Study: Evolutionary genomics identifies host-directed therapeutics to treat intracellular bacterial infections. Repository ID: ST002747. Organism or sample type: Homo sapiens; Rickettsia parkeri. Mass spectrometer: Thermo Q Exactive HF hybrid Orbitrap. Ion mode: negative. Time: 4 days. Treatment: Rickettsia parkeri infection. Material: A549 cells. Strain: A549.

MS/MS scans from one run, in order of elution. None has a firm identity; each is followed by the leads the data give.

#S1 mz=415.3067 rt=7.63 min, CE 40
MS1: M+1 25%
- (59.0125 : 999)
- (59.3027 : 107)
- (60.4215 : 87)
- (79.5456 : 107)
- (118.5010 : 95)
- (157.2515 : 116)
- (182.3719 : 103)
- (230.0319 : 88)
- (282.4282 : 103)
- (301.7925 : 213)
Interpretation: Tentative composition C23H43O6-.

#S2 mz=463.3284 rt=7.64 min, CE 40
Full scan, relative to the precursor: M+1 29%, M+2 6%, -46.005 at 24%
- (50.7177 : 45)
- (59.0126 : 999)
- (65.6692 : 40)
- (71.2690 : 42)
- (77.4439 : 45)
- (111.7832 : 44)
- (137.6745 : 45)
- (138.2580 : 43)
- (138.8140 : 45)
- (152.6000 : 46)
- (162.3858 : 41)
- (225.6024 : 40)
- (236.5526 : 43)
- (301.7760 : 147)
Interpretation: Tentative composition C24H47O8-. This scan alone may not settle the call.

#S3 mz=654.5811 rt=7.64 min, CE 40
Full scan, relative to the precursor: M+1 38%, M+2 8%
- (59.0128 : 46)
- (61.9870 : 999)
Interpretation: Reads as inorganic or metal-containing ion. Estimated probability 0.80.

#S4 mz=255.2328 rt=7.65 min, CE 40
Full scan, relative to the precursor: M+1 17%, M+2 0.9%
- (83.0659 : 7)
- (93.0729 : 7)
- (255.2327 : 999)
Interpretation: Tentative composition C16H31O2-. This scan alone may not settle the call.

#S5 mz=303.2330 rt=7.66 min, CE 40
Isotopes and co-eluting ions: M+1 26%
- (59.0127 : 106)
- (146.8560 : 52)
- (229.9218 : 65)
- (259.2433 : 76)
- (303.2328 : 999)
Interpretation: Tentative composition C20H31O2-. May be an in-source fragment.

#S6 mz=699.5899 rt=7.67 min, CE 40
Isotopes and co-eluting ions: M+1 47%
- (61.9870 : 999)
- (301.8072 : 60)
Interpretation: Reads as inorganic or metal-containing ion. This scan alone may not settle the call. Estimated probability 0.78.

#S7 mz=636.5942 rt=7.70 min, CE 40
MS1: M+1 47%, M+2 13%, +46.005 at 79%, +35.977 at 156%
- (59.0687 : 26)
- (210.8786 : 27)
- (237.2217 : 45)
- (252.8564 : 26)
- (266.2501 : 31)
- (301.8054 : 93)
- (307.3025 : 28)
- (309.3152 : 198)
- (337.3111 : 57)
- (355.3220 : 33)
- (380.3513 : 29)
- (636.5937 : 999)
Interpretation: Tentatively the lipid Cer 40:1;O3 (C40H79NO4, [M-H]-). Estimated probability 0.54.
Fragment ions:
  237.2217 C16H29O-
  309.3152 C21H41O-
  337.3111 C22H41O2-
  355.3220 C22H43O3-
  636.5937 C40H78NO4- precursor

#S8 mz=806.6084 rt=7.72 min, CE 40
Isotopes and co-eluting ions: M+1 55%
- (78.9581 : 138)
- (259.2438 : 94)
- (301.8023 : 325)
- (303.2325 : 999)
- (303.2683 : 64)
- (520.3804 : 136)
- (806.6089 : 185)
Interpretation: Likely formula C47H86NO7P ([M-H]-, ion C47H85NO7P-). Likely class: Glycerophospholipids. Estimated probability 0.80.
Fragment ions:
  78.9581 O3P-
  303.2325 C20H31O2-
  303.2683 C21H35O-
  806.6089 C47H85NO7P- precursor
